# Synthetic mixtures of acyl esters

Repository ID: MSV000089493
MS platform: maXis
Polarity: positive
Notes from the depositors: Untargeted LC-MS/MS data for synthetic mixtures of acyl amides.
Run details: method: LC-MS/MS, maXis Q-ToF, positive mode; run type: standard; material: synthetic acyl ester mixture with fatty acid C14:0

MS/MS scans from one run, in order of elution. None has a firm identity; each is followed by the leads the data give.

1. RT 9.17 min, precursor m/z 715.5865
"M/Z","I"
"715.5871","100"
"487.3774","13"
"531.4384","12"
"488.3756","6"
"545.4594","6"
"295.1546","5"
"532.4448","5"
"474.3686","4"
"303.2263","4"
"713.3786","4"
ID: Ion formula probably C45H79O6+. A better scan would help confirm this.

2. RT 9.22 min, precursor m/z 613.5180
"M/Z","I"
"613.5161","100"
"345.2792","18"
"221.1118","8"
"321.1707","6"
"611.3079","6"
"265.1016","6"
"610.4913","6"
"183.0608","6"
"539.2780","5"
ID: Ion formula probably C40H69O4+. A better scan would help confirm this.

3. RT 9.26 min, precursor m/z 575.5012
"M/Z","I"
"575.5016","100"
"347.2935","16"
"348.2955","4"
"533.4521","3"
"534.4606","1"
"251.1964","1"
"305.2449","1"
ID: Mass differences fit C3H6 to 533.4521. The ion is C35H68NaO4+. This ion alone may not settle the call.

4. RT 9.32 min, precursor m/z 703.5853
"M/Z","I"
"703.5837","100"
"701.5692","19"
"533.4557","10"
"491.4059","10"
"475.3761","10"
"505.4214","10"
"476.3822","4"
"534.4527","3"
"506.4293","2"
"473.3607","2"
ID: Ion formula probably C42H80NaO6+. (p = 0.78)

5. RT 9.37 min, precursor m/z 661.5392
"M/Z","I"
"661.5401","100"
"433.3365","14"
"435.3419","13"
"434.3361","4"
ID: Ion formula probably C39H74NaO6+. A better scan would help confirm this.

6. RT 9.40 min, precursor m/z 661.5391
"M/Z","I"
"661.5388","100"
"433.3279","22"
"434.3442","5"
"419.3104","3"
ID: Ion formula probably C39H74NaO6+.

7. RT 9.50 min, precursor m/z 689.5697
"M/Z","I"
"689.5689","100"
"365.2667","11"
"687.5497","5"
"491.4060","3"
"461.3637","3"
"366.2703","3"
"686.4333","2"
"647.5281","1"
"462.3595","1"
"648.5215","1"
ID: Ion formula probably C41H78NaO6+. A better scan would help confirm this.

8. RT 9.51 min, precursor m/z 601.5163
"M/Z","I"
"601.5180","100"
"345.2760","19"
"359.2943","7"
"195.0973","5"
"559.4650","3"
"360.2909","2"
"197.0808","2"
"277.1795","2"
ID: The ion is C37H70NaO4+. This ion alone may not settle the call.

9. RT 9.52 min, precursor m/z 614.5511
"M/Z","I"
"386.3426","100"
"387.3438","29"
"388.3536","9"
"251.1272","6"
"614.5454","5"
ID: Ion formula probably C38H73NNaO3+. This ion alone may not settle the call.

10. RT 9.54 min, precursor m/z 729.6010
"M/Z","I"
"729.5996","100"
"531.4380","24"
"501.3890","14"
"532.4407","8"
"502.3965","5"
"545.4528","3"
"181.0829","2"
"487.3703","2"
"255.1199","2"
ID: Likely formula C44H82O6 ([M+Na]+, ion C44H82NaO6+). A better scan would help confirm this. (p = 0.82)

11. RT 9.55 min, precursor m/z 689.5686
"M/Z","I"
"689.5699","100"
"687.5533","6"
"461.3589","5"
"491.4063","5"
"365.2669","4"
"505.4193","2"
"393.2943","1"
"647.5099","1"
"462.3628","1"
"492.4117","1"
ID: Ion formula probably C41H78NaO6+. A better scan would help confirm this. (p = 0.71)

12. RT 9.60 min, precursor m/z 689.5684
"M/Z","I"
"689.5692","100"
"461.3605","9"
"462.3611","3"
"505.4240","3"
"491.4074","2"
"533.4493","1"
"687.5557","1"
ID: Ion formula probably C41H78NaO6+.

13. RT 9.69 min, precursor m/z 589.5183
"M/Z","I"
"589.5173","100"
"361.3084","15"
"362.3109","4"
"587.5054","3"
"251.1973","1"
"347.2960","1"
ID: Likely 2-pentadecanoyloxyhenicosanoic acid, CCCCCCCCCCCCCCCCCCCC(OC(=O)CCCCCCCCCCCCCC)C(=O)O or a close isomer (C36H70O4, [M+Na]+). Likely class: Fatty Acyls. This ion alone may not settle the call. (p = 0.74)

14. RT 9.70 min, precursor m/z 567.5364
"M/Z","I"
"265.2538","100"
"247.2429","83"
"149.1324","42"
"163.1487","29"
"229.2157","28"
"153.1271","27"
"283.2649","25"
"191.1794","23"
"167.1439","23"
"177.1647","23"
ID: The ion is C36H71O4+.

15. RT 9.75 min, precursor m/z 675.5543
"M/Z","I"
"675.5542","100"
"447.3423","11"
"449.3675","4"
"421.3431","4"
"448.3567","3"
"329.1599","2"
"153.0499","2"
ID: Ion formula probably C40H76NaO6+. A better scan would help confirm this.

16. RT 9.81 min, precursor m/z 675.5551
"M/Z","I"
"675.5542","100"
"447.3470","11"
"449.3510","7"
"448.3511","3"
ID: Ion formula probably C40H76NaO6+. A better scan would help confirm this.

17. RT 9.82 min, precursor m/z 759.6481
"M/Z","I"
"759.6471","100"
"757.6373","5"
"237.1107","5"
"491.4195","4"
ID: Ion formula probably C46H88NaO6+. A better scan would help confirm this.

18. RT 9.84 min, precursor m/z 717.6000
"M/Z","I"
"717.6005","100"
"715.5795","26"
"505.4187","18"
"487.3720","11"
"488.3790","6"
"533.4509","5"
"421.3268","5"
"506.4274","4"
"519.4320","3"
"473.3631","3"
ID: The ion is C43H82NaO6+. A better scan would help confirm this.

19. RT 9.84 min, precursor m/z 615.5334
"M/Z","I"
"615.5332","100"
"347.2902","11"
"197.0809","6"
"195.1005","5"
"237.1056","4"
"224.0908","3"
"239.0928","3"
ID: The ion is C38H72NaO4+. This ion alone may not settle the call.

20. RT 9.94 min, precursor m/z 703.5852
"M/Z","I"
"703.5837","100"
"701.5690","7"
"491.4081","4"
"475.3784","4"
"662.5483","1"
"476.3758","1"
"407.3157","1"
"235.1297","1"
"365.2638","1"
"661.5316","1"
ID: Ion formula probably C42H80NaO6+. A better scan would help confirm this.

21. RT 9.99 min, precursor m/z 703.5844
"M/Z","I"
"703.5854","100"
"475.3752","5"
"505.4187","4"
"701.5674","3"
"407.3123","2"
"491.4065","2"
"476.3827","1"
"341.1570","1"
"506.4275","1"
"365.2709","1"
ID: Ion formula probably C42H80NaO6+. A better scan would help confirm this.

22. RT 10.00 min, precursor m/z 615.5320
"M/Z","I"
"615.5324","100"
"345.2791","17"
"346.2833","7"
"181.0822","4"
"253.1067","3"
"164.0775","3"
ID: Formula candidates: C35H71N2O6+ 0.15.

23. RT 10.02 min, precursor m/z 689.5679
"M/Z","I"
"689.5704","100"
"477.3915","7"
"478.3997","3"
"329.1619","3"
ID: Ion formula probably C41H78NaO6+.

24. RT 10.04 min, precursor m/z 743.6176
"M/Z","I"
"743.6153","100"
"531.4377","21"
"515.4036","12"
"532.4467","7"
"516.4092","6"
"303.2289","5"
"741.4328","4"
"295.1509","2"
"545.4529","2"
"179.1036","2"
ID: Ion formula probably C47H83O6+. A better scan would help confirm this.

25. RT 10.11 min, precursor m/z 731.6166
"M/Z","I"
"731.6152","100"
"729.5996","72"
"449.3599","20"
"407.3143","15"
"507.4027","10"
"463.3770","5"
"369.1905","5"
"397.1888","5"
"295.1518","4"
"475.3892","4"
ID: Ion formula probably C44H84NaO6+. A better scan would help confirm this.

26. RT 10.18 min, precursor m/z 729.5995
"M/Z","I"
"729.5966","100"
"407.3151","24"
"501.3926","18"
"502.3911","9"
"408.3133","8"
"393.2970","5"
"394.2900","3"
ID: Likely formula C44H82O6 ([M+Na]+, ion C44H82NaO6+). A better scan would help confirm this. (p = 0.70)

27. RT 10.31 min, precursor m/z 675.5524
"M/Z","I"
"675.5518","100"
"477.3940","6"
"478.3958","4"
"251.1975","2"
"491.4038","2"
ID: Ion formula probably C40H76NaO6+. A better scan would help confirm this. (p = 0.74)

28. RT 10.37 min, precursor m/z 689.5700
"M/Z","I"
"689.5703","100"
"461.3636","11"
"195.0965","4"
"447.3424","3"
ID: Ion formula probably C41H78NaO6+. A better scan would help confirm this.

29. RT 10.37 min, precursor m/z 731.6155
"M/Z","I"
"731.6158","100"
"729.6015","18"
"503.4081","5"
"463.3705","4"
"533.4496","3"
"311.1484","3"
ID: Ion formula probably C44H84NaO6+. A better scan would help confirm this.

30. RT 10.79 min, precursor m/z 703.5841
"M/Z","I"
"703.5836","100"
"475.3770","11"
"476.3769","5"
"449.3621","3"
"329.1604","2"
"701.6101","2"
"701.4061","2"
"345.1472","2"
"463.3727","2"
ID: The ion is C42H80NaO6+. A better scan would help confirm this.

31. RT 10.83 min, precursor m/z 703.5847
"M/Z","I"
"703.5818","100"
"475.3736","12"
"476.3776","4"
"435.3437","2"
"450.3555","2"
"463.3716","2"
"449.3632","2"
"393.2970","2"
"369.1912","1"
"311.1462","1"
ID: The ion is C42H80NaO6+. A better scan would help confirm this.

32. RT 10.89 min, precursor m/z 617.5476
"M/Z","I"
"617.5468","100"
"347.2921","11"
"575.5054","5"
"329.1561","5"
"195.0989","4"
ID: [M+Na]+ of C38H74O4; a weak lead is CCCCCCCCCCCCCCCCCCCC(OC(=O)CCCCCCCCCCCCCCCC)C(=O)O or something close to it. A better scan would help confirm this. (p = 0.60).
Candidates for C38H74O4 [M+Na]+, with the chance of each: CCCCCCCCCCCCCCCCCCCC(OC(=O)CCCCCCCCCCCCCCCC)C(=O)O: 23%; 9-heptadecanoyloxyhenicosanoic acid, CCCCCCCCCCCCCCCCC(=O)OC(CCCCCCCCCCCC)CCCCCCCC(=O)O: 17%; something else: 60%

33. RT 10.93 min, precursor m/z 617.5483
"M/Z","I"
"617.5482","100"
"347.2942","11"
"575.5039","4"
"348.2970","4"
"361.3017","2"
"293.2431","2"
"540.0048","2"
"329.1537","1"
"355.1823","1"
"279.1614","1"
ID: The ion is C38H74NaO4+. This ion alone may not settle the call.

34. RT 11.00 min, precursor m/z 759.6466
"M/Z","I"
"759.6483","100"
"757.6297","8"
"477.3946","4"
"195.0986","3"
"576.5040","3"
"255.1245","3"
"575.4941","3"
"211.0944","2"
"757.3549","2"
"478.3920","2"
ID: Ion formula probably C46H88NaO6+. A better scan would help confirm this.
